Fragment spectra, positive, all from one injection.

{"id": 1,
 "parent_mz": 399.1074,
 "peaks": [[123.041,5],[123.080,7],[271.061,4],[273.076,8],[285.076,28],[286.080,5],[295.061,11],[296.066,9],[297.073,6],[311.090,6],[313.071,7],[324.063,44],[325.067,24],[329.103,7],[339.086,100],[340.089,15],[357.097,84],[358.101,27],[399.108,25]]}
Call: Ion C21H19O8+, likely [M+H]+ of C21H18O8; structure open. RT = 4.2 min

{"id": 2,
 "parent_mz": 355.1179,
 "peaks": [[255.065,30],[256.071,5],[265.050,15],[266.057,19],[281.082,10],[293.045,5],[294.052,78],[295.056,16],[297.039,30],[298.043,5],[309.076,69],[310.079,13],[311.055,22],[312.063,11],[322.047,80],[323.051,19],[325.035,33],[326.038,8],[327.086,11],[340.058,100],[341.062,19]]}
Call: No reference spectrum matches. Formula: undetermined. Neutral losses: C2H4 to 327.086, C2H6O to 309.076. RT = 4.3 min

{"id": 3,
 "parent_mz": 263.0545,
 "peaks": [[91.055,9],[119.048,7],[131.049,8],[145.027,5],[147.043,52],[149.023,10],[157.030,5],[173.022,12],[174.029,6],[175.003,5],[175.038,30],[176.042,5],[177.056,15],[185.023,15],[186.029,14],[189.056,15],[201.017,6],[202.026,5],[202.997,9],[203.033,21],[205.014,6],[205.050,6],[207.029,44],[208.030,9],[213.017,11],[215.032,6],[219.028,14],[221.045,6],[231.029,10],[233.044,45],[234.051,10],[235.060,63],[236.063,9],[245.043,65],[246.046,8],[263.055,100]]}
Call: Ion C13H11O6+, likely [M+H]+ of C13H10O6; structure open. RT = 4.3 min.
Assigned peaks: 91.055 C7H7+ (loss of C6H4O6); 119.048 C8H7O+ (loss of C5H4O5); 131.049 C9H7O+ (loss of C4H4O5); 147.043 C9H7O2+ (loss of C4H4O4); 149.023 C8H5O3+ (loss of C5H6O3); 175.038 C10H7O3+ (loss of C3H4O3); 203.033 C11H7O4+ (loss of C2H4O2); 219.028 C11H7O5+ (loss of C2H4O); 231.029 C12H7O5+ (loss of CH4O); 233.044 C12H9O5+ (loss of CH2O); 234.051 C12H10O5+•; 235.060 C12H11O5+ (loss of CO); 245.043 C13H9O5+ (loss of H2O); 263.055 precursor
Chance of each structure for C13H10O6 [M+H]+: Methyl 7-Deshydroxypyrogallin-4-Carboxylate, COC(=O)c1cc(O)c(=O)c2c(O)c(O)ccc2c1: 0.13; other: 0.87

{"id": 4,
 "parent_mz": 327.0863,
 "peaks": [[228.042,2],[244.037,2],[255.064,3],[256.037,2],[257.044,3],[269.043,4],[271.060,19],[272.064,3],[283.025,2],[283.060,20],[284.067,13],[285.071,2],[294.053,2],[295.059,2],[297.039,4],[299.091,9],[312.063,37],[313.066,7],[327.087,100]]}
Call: Tentatively Dihydrosterigmatocystin, COc1cc2c(c3oc4cccc(O)c4c(=O)c13)C1CCOC1O2 or a related isomer (C18H14O6, [M+H]+). RT = 4.4 min.
Assigned peaks: 255.064 C15H11O4+ (loss of C3H4O2); 257.044 C14H9O5+ (loss of C4H6O); 269.043 C15H9O5+ (loss of C3H6O); 271.060 C15H11O5+ (loss of C3H4O); 283.060 C16H11O5+ (loss of C2H4O); 284.067 C16H12O5+•; 295.059 C17H11O5+ (loss of CH4O); 297.039 C16H9O6+ (loss of C2H6); 299.091 C17H15O5+ (loss of CO); 312.063 C17H12O6+•; 327.087 precursor
Chance of each structure for C18H14O6 [M+H]+: Dihydrosterigmatocystin, COc1cc2c(c3oc4cccc(O)c4c(=O)c13)C1CCOC1O2: 0.35; COc1cc2c(c3oc4cccc(O)c4c(=O)c13)C1COC(C1)O2: 0.09; COc1cccc2oc3c4c(cc(O)c3c(=O)c12)OC1OCCC41: 0.04; other: 0.52

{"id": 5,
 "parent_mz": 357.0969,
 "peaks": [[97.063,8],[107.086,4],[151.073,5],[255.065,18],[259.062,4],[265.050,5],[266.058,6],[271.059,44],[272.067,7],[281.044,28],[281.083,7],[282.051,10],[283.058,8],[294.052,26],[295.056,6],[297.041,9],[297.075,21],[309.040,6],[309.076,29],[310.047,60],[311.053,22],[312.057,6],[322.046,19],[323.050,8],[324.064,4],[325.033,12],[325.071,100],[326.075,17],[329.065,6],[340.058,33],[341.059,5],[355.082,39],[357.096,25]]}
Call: Ion C19H17O7+, likely [M+H]+ of C19H16O7; structure open. RT = 4.4 min

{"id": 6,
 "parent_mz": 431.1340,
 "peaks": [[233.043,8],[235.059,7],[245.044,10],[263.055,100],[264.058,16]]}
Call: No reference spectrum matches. Formula: undetermined. RT = 4.4 min

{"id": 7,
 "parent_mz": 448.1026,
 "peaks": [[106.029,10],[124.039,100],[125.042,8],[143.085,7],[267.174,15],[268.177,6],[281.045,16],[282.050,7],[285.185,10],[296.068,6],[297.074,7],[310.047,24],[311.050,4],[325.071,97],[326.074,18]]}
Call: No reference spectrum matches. Ranked ion formulas (unconfirmed): C16H22N3O10S+ (score 0.13, explains 79%). Low-mass fragments fit 143.085 C11H11+, 124.039 C6H6NO2+. RT = 4.4 min

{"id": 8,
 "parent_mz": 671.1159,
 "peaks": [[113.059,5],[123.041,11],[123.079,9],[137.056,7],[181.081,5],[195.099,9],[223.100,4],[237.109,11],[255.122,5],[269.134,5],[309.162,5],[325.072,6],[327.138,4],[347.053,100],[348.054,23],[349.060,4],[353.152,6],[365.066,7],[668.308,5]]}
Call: Likely Sterigmatocystin, COc1cc2c(c3oc4cccc(O)c4c(=O)c13)C1C=COC1O2 (C18H12O6, [2M+Na]+). Class: Benzopyrans. Another ion of the same compound would help confirm this. RT = 4.5 min.
Assigned peaks: 113.059 C6H9O2+; 347.053 C20H11O6+

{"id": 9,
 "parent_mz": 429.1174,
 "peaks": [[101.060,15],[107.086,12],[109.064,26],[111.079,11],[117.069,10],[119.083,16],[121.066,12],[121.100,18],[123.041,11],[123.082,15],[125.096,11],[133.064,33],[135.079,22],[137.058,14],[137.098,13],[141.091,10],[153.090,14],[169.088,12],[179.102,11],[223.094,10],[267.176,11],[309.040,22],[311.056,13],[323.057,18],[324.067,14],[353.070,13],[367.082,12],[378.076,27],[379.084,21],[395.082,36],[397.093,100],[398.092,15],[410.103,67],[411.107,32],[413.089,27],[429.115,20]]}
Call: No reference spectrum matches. Formula: undetermined. Low-mass fragments fit 125.096 C8H13O+, 117.069 C9H9+, 109.064 C7H9O+, 101.060 C5H9O2+. RT = 4.5 min

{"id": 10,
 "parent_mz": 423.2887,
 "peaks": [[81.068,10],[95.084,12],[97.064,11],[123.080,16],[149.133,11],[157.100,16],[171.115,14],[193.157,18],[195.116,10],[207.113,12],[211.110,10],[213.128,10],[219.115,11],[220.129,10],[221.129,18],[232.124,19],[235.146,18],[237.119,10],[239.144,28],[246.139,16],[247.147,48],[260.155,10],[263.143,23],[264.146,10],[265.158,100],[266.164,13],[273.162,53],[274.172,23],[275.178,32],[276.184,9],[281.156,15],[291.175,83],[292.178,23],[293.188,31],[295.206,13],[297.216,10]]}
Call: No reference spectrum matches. Formula: undetermined. Low-mass fragments fit 97.064 C6H9O+. RT = 4.6 min

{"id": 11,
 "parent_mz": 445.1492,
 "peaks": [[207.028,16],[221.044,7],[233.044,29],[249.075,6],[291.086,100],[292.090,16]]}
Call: Tentative composition C23H25O9+. RT = 4.8 min

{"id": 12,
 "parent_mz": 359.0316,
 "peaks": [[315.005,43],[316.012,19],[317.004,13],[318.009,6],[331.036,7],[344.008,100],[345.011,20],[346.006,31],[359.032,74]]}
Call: Ion C18H12ClO6+, likely [M+H]+ of C18H11ClO6; structure open. RT = 4.8 min

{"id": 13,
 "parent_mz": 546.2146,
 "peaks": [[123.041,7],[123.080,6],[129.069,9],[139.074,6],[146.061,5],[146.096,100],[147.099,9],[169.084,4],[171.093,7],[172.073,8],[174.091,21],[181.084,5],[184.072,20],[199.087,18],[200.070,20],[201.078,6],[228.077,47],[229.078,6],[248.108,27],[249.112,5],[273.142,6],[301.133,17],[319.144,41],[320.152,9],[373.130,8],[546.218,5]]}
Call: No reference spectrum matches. Formula: undetermined. Low-mass fragments fit 146.096 C10H12N+, 129.069 C10H9+. RT = 4.8 min

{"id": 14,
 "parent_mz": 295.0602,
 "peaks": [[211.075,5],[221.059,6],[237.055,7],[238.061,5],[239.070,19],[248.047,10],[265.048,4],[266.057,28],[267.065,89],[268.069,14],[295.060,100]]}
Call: Ion C17H11O5+, likely [M+H]+ of C17H10O5; structure open. RT = 4.9 min.
Assigned peaks: 211.075 C14H11O2+ (loss of C3O3); 221.059 C15H9O2+ (loss of C2H2O3); 237.055 C15H9O3+ (loss of C2H2O2); 239.070 C15H11O3+ (loss of C2O2); 265.048 C16H9O4+ (loss of CH2O); 267.065 C16H11O4+ (loss of CO); 295.060 precursor
Chance of each structure for C17H10O5 [M+H]+: O=c1c2c(O)cccc2oc2ccc3c(c12)OC1OC=CC31 (in silico): 0.12; other: 0.88

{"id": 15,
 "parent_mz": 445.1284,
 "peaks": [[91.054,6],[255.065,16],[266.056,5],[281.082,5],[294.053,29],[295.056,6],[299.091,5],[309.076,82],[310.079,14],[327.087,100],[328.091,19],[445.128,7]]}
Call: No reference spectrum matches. Formula: undetermined. Low-mass fragments fit 91.054 C7H7+. RT = 4.9 min

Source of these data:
Listed for the study as a whole: Acremonium antarcticum, Acremonium blochii, Acremonium furcatum, Acremonium persicinum
Acquired on: impact HD
Preparation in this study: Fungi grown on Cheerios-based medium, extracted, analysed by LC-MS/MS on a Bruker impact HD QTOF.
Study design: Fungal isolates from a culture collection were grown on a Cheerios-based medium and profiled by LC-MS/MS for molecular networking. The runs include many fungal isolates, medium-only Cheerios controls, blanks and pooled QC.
Method: LC-MS/MS, Bruker impact HD
Medium: Cheerios-based medium
Dataset: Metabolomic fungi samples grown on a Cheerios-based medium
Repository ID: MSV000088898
